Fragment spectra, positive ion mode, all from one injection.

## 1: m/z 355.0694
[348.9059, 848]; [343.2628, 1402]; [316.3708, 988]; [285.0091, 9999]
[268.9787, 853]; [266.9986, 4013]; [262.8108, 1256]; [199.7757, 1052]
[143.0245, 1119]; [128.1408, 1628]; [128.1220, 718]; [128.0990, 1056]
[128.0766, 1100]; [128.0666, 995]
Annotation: Likely siloxane background ion. This scan alone may not settle the call. (p = 0.93). Elutes at 0.3 min.

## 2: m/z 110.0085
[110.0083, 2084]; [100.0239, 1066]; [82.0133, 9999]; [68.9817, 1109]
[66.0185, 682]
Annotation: Likely magnesium adduct ion: MgC3H4NO2+. (p = 0.71). Elutes at 0.8 min.

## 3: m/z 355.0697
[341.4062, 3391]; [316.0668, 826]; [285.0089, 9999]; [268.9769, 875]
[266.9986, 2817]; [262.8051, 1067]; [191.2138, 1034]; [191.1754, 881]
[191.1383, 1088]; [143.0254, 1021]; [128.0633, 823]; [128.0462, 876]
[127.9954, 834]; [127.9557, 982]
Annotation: Likely siloxane background ion. This scan alone may not settle the call. (p = 0.93). Elutes at 1.9 min.

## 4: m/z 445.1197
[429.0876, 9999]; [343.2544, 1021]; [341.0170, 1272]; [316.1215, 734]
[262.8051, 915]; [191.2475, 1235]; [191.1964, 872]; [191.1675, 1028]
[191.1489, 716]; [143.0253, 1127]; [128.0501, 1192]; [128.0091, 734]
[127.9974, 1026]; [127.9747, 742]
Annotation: Likely siloxane background ion. This scan alone may not settle the call. (p = 0.93). Elutes at 2.1 min.

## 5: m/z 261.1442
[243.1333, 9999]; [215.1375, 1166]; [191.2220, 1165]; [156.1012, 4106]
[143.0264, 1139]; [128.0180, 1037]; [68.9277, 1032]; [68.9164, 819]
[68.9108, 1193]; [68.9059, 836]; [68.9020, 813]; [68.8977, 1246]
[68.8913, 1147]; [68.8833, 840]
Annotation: Precursor loses H2O to 243.1333, CH2O2 to 215.1375. Ion C11H21N2O5+, likely [M+H]+ of C11H20N2O5; structure open. (p = 0.83). Elutes at 2.3 min.
Possible structures for C11H20N2O5 [M+H]+ (probability): pochonicine, CC(=O)NCC1C(O)C(O)C2C(O)CC(CO)N12: 14%; something else: 86%

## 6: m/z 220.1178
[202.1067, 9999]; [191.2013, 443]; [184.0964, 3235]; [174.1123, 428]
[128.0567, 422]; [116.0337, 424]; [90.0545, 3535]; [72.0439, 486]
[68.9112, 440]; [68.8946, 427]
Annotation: Precursor loses H2O to 202.1067, 2 H2O to 184.0964. Likely pantothenic acid, CC(C)(CO)C(O)C(=O)NCCC(=O)O (C9H17NO5, [M+H]+). (p = 0.77). Elutes at 2.6 min.
Possible structures for C9H17NO5 [M+H]+ (probability): pantothenic acid, CC(C)(CO)C(O)C(=O)NCCC(=O)O: 77%; CC(C)(CO)C(O)C(=O)OCCC(N)=O: 3%; something else: 20%

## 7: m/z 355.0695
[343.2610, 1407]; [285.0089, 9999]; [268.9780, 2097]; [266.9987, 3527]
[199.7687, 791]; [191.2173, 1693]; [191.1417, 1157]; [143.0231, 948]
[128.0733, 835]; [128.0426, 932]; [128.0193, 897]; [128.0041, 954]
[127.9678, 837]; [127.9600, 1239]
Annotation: Likely siloxane background ion. This scan alone may not settle the call. (p = 0.93). Elutes at 2.8 min.

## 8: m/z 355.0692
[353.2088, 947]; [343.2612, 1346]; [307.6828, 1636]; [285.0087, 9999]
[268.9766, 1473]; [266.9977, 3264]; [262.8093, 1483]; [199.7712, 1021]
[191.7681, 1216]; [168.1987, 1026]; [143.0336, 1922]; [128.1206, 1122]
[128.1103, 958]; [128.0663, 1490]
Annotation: Likely siloxane background ion. This scan alone may not settle the call. (p = 0.93). Elutes at 3.5 min.

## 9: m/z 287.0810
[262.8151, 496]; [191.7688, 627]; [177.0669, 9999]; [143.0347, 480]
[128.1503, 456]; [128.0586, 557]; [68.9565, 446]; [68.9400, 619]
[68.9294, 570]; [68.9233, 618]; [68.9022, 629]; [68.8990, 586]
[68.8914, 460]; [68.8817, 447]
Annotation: Tentative composition C9H21O6P2+. This scan alone may not settle the call. (p = 0.67). Elutes at 3.8 min.
Possible structures for C9H20O6P2 [M+H]+ (probability): CCC1(COP(C)(=O)OC)COP(C)(=O)OC1: 36%; something else: 64%

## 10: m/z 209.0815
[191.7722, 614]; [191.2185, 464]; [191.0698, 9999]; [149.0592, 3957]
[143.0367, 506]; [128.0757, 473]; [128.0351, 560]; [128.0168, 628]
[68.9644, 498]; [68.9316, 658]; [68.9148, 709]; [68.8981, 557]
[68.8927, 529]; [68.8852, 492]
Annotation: Precursor loses H2O to 191.0698, C2H4O2 to 149.0592. Ion C11H13O4+, likely [M+H]+ of C11H12O4; structure open. This scan alone may not settle the call. (p = 0.72). Elutes at 5.1 min.

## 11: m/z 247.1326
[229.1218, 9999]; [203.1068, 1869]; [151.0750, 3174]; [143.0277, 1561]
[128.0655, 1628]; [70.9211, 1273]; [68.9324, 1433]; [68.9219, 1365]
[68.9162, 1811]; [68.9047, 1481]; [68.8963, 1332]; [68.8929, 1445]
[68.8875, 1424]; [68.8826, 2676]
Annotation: Precursor loses H2O to 229.1218. The ion is C15H19O3+. Some main peaks are unassigned, so the spectrum may be mixed. Elutes at 6.0 min.

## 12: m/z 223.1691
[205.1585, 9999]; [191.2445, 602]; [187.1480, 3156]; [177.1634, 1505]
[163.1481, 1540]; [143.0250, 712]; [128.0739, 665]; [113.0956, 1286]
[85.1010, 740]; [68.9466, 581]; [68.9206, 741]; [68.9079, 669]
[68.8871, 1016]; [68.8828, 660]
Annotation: Precursor loses H2O to 205.1585, 2 H2O to 187.1480, CH2O2 to 177.1634, C2H4O2 to 163.1481. The ion is C14H23O2+. This scan alone may not settle the call. (p = 0.97). Elutes at 7.2 min.
Possible structures (probability): Putaminoxin B, CCCCCC1CC=CC(O)CCCC(=O)O1 as [M+H-H2O]+: 13%; CC1CCCC2(C)C1CCC21CCC(=O)O1 as [M+H]+: 5%; something else: 82%

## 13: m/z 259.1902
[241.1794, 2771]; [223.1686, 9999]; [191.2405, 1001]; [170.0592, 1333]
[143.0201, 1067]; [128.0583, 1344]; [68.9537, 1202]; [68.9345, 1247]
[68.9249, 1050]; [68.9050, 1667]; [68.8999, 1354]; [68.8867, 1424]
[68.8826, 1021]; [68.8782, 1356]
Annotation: Precursor loses H2O to 241.1794, 2 H2O to 223.1686. Tentative composition C14H27O4+. This scan alone may not settle the call. Some main peaks are unassigned, so the spectrum may be mixed. Elutes at 7.3 min.

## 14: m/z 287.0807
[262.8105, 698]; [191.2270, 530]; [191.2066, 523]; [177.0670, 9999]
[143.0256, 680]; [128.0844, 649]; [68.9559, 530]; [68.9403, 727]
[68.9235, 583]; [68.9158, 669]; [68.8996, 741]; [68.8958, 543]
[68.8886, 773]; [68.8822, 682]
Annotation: Tentatively CCC1(COP(C)(=O)OC)COP(C)(=O)OC1 (C9H20O6P2, [M+H]+). This scan alone may not settle the call. (p = 0.66). Elutes at 7.9 min.
Possible structures for C9H20O6P2 [M+H]+ (probability): CCC1(COP(C)(=O)OC)COP(C)(=O)OC1: 66%; something else: 34%

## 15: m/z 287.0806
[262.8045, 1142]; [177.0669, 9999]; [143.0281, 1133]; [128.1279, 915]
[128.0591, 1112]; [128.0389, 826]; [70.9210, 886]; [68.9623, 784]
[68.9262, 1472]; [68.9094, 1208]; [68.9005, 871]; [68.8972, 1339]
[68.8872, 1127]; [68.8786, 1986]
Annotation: Tentative composition C9H21O6P2+. Elutes at 11.4 min.

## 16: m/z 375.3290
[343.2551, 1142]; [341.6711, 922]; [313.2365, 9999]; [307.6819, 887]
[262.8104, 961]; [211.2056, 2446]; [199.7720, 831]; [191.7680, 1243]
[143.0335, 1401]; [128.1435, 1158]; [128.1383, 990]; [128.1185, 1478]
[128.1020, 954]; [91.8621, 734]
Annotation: No formula scored well. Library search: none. Elutes at 11.6 min.

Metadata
Source: Homo sapiens
Mass spectrometer: LTQ Orbitrap
Study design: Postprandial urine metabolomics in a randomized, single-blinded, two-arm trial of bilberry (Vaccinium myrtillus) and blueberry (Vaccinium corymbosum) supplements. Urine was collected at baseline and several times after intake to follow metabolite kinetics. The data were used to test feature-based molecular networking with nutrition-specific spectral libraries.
Material: urine
Treatment: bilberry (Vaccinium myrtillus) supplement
Time: 240 min
Method: positive ionization, DDA, LTQ Orbitrap
Dataset: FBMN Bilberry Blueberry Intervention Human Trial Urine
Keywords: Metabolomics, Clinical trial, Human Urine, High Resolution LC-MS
